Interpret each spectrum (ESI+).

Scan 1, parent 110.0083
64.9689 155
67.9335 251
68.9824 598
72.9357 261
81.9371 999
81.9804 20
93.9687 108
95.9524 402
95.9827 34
Likely inorganic or metal-containing ion. Confidence 0.80. Observed at 1.2 min.

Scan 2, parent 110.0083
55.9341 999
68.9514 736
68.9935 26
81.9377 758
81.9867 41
Likely inorganic or metal-containing ion. Confidence 0.80. Observed at 1.2 min.

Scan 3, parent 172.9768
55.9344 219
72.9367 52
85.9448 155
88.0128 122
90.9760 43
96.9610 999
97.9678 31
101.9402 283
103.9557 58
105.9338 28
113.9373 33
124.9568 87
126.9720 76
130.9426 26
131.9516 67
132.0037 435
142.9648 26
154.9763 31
Likely inorganic or metal-containing ion. Confidence 0.80. Observed at 1.2 min.

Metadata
Organism: Aspergillus section Flavi
Mass spectrometer: Agilent Quadrupole Time-of-Flight LC/MS
Material: agar culture plugs
Time: 7 days
Medium: Czapek yeast agar (CYA)
Extract: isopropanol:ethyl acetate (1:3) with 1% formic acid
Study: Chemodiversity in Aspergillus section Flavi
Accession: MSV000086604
